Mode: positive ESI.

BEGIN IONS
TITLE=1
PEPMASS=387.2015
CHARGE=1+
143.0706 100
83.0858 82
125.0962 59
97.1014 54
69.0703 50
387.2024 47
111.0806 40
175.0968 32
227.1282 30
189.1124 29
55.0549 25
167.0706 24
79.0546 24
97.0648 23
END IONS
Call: Ion C19H31O8+, likely [M+H]+ of C19H30O8; structure open. Estimated probability 0.79. Eluted at 215 s.

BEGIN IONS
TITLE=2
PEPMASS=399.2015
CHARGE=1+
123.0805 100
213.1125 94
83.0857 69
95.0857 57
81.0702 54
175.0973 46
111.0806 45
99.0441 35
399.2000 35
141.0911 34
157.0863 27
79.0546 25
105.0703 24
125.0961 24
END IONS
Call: Fragment formulas: 213.1125 C11H17O4+, 123.0805 C8H11O+. Ion formula probably C20H31O8+. Estimated probability 0.78. Eluted at 216 s.

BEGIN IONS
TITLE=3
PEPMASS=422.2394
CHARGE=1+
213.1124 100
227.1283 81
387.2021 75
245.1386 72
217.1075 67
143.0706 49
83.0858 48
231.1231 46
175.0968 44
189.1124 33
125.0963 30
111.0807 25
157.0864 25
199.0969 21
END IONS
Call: Losses from the precursor: H2O + NH3 to 387.2021. Peaks explained: 387.2021 C19H31O8+, 245.1386 C12H21O5+, 227.1283 C12H19O4+, 217.1075 C10H17O5+, 213.1124 C11H17O4+, 143.0706 C7H11O3+. Ion formula probably C19H36NO9+. Eluted at 216 s.

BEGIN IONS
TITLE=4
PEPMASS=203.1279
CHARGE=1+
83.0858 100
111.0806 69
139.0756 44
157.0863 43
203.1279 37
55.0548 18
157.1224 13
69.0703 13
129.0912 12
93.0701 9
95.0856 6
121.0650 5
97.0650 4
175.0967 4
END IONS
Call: Losses from the precursor: CH2O2 to 157.1224, C2H6O to 157.0863. Main product ions: 157.0863 C8H13O3+, 139.0756 C8H11O2+, 111.0806 C7H11O+, 83.0858 C6H11+. Tentatively 8-ethoxy-8-oxooctanoic acid, CCOC(=O)CCCCCCC(=O)O (C10H18O4, [M+H]+). Estimated probability 0.69. Eluted at 218 s.
Structure candidates for C10H18O4 [M+H]+, most likely first: 8-ethoxy-8-oxooctanoic acid, CCOC(=O)CCCCCCC(=O)O 69%; Sebacic acid, O=C(O)CCCCCCCCC(=O)O 4%; not listed 27%

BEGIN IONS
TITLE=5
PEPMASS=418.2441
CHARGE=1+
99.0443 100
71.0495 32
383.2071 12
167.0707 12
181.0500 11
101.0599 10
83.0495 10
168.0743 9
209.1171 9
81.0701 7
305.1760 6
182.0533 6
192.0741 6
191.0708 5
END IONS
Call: Losses from the precursor: H2O + NH3 to 383.2071. Assigned ions: 99.0443 C5H7O2+, 71.0495 C4H7O+. Ion C20H36NO8+, likely [M+NH4]+ of C20H32O8; structure open. Estimated probability 0.83. Eluted at 218 s.

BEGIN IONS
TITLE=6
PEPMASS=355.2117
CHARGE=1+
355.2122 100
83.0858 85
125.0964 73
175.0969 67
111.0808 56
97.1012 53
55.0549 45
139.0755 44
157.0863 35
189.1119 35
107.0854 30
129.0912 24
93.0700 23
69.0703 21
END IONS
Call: Peaks explained: 175.0969 C8H15O4+, 125.0964 C8H13O+, 111.0808 C7H11O+, 83.0858 C6H11+. Ion formula probably C19H31O6+. Estimated probability 0.88. Eluted at 219 s.

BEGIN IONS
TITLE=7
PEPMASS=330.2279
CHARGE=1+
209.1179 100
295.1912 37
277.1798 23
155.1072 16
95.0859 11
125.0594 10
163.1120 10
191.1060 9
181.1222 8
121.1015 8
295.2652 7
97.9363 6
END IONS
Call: Losses from the precursor: H2O + NH3 to 295.1912. Main product ions: 295.1912 C17H27O4+, 277.1798 C17H25O3+, 155.1072 C9H15O2+. Ion C17H32NO5+, likely [M+NH4]+ of C17H28O5; structure open. Some main peaks are unassigned, so the spectrum may be mixed. Eluted at 219 s.

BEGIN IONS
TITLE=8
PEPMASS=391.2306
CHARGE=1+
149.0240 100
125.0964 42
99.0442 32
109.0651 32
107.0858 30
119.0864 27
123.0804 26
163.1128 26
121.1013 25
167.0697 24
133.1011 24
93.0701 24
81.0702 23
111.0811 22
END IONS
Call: Fragments with one fitting formula: 125.0964 C8H13O+, 123.0804 C8H11O+, 109.0651 C7H9O+, 107.0858 C8H11+, 99.0442 C5H7O2+. Candidate ion formulas, none certain: C23H35O3S+ 0.19. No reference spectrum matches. Eluted at 221 s.

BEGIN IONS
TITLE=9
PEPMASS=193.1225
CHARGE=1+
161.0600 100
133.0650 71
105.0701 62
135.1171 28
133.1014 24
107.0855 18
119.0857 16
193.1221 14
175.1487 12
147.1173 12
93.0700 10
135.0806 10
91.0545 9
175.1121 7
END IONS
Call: Losses from the precursor: CH2O2 to 147.1173, C2H4O2 to 133.1014. Main product ions: 135.1171 C10H15+, 133.1014 C10H13+, 133.0650 C9H9O+, 119.0857 C9H11+, 107.0855 C8H11+, 105.0701 C8H9+. Ion formula C12H17O2+; adduct and structure open. Estimated probability 0.99. Eluted at 222 s.

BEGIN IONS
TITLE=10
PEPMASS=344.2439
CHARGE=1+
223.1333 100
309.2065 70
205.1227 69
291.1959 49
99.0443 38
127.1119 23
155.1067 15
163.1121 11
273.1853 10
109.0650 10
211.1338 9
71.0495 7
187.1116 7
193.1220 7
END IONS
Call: Losses from the precursor: H2O + NH3 to 309.2065. Fragment formulas: 309.2065 C18H29O4+, 291.1959 C18H27O3+, 163.1121 C11H15O+, 155.1067 C9H15O2+, 127.1119 C8H15O+, 99.0443 C5H7O2+. Ion C18H34NO5+, likely [M+NH4]+ of C18H30O5; structure open. Estimated probability 0.91. Eluted at 222 s.

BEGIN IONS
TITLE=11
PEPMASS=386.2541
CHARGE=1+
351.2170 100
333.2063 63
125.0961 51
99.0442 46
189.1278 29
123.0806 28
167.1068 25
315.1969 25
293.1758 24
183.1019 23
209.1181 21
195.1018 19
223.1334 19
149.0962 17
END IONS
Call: Losses from the precursor: H2O + NH3 to 351.2170. Assigned ions: 351.2170 C20H31O5+, 333.2063 C20H29O4+, 125.0961 C8H13O+, 99.0442 C5H7O2+. Ion formula probably C20H36NO6+. Estimated probability 0.85. Eluted at 224 s.

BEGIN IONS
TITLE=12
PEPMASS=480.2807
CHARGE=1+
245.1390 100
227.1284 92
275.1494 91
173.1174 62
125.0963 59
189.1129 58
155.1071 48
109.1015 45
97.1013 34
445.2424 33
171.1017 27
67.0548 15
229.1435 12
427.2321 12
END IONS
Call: Peaks explained: 245.1390 C12H21O5+, 227.1284 C12H19O4+. Ion formula probably C22H42NO10+. Eluted at 225 s.

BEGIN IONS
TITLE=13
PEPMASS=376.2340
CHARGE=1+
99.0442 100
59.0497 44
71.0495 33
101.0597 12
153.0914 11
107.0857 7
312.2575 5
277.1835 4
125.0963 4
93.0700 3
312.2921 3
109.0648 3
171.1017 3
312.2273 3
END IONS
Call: Ion C18H34NO7+, likely [M+NH4]+ of C18H30O7; structure open. This scan alone may not settle the call. Estimated probability 0.80. Eluted at 226 s.

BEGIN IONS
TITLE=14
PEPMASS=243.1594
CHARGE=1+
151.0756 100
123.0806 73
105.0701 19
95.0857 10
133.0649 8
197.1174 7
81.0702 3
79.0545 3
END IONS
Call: Main product ions: 123.0806 C8H11O+, 105.0701 C8H9+, 95.0857 C7H11+. Ion C13H23O4+, likely [M+H]+ of C13H22O4; structure open. Estimated probability 0.92. Eluted at 226 s.

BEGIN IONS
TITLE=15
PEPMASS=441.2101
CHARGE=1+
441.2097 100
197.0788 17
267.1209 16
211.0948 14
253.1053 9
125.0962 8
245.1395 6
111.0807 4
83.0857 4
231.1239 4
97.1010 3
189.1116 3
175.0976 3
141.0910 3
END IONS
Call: Assigned ions: 267.1209 C12H20NaO5+, 197.0788 C8H14NaO4+. Ion formula probably C20H34NaO9+. Eluted at 226 s.

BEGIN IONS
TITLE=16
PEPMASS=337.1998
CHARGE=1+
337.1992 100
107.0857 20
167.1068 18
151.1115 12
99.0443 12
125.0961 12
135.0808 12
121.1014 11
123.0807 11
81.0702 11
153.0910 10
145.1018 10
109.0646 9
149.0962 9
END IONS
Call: Fragments with one fitting formula: 167.1068 C10H15O2+, 151.1115 C10H15O+, 125.0961 C8H13O+, 107.0857 C8H11+, 99.0443 C5H7O2+. No confident formula. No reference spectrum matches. Eluted at 227 s.

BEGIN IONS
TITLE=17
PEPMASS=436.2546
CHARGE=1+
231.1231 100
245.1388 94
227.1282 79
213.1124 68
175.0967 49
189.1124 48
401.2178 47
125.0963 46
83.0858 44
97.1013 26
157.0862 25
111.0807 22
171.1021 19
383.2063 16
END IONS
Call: Losses from the precursor: H2O + NH3 to 401.2178. Assigned ions: 245.1388 C12H21O5+, 231.1231 C11H19O5+, 227.1282 C12H19O4+. Ion formula probably C20H38NO9+. Eluted at 227 s.

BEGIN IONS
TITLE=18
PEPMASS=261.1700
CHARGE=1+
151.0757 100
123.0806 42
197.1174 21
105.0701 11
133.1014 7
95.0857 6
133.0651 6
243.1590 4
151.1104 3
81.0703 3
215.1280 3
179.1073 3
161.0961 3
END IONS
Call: Main product ions: 197.1174 C11H17O3+, 133.1014 C10H13+, 133.0651 C9H9O+, 123.0806 C8H11O+, 105.0701 C8H9+, 95.0857 C7H11+. Ion C13H25O5+, likely [M+H]+ of C13H24O5; structure open. Some main peaks are unassigned, so the spectrum may be mixed. Eluted at 227 s.

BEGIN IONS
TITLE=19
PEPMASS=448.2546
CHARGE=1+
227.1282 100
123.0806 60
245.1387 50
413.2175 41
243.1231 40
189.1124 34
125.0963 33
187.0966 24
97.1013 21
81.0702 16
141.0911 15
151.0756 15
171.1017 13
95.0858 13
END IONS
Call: Losses from the precursor: H2O + NH3 to 413.2175. Fragments: 245.1387 C12H21O5+, 227.1282 C12H19O4+, 123.0806 C8H11O+. Ion formula probably C21H38NO9+. Eluted at 227 s.

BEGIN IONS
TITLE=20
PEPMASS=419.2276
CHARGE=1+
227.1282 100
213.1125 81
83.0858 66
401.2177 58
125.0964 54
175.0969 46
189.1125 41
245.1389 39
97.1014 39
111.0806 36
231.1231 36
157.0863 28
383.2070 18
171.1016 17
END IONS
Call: Losses from the precursor: H2O to 401.2177, 2 H2O to 383.2070. Fragment formulas: 401.2177 C20H33O8+, 227.1282 C12H19O4+, 213.1125 C11H17O4+, 83.0858 C6H11+. Ion formula probably C20H35O9+. Eluted at 230 s.

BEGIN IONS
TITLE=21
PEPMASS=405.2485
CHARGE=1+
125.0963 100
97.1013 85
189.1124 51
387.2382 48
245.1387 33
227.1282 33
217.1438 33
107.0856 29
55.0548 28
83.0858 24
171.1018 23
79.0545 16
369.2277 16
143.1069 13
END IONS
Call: Losses from the precursor: H2O to 387.2382, 2 H2O to 369.2277. Fragment formulas: 387.2382 C20H35O7+, 245.1387 C12H21O5+, 227.1282 C12H19O4+, 189.1124 C9H17O4+, 125.0963 C8H13O+, 97.1013 C7H13+. Ion formula probably C20H37O8+. Eluted at 231 s.

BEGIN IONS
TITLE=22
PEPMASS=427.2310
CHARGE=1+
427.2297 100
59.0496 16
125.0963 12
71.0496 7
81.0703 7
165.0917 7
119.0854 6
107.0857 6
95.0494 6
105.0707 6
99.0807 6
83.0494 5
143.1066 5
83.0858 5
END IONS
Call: Ion C20H36NaO8+, likely [M+Na]+ of C20H36O8; structure open. This scan alone may not settle the call. Estimated probability 0.89. Eluted at 232 s.

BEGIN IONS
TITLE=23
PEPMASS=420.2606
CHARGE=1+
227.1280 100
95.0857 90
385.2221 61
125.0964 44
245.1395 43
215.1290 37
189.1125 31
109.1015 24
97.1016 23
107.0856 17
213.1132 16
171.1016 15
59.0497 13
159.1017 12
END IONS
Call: Peaks explained: 385.2221 C20H33O7+, 245.1395 C12H21O5+, 227.1280 C12H19O4+, 215.1290 C11H19O4+, 125.0964 C8H13O+, 95.0857 C7H11+. Ion formula probably C20H38NO8+. Eluted at 234 s.

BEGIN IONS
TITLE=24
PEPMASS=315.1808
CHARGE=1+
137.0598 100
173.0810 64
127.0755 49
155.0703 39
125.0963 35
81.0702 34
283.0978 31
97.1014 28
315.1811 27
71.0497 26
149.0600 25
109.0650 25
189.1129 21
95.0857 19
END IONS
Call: Peaks explained: 173.0810 C8H13O4+, 137.0598 C8H9O2+, 127.0755 C7H11O2+. Ion formula probably C16H27O6+. Estimated probability 0.77. Eluted at 235 s.

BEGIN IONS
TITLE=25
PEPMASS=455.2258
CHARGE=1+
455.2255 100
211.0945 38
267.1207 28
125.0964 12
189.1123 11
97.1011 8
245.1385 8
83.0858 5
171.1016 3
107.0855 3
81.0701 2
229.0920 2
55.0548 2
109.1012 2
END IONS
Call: Main product ions: 267.1207 C12H20NaO5+, 211.0945 C9H16NaO4+, 189.1123 C9H17O4+, 125.0964 C8H13O+. Ion formula probably C21H36NaO9+. Eluted at 237 s.

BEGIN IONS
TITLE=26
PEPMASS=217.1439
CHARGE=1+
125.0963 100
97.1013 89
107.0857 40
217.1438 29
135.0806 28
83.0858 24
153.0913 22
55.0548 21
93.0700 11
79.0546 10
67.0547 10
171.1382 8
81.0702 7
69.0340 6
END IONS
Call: Fragments: 125.0963 C8H13O+, 97.1013 C7H13+. [M+H]+ of C11H20O4; a weak lead is azelaic acid monoethyl ester, CCOC(=O)CCCCCCCC(=O)O or something close to it. Estimated probability 0.51. Eluted at 239 s.
Structure candidates for C11H20O4 [M+H]+, most likely first: azelaic acid monoethyl ester, CCOC(=O)CCCCCCCC(=O)O 47%; Undecanedioic acid, O=C(O)CCCCCCCCCC(=O)O 3%; not listed 50%

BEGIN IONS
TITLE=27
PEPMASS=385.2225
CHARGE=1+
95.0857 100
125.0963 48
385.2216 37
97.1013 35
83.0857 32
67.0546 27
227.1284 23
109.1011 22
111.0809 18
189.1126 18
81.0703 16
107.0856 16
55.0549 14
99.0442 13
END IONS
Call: Ion formula probably C20H33O7+. This scan alone may not settle the call. Estimated probability 0.82. Eluted at 243 s.

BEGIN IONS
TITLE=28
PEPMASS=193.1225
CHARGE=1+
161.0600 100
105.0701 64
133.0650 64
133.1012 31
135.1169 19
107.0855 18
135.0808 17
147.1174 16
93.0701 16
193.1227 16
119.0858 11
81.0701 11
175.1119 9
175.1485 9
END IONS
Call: Losses from the precursor: CH2O2 to 147.1174, C2H4O2 to 133.1012. Peaks explained: 135.1169 C10H15+, 133.1012 C10H13+, 133.0650 C9H9O+, 105.0701 C8H9+. Ion formula C12H17O2+; adduct and structure open. Estimated probability 1.00. Eluted at 243 s.

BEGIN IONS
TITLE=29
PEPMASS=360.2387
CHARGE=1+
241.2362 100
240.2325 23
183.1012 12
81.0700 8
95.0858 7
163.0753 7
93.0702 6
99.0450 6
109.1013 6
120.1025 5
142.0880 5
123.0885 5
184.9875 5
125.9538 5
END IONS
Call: Ion formula C18H34NO6+; adduct and structure open. This scan alone may not settle the call. Eluted at 247 s.

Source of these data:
Sample origin: Homo sapiens
Mass spectrometer: Q Exactive
Study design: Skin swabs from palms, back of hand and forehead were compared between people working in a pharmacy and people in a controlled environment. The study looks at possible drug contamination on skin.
Material: skin swab
Project: Pharm vs Control Skin study
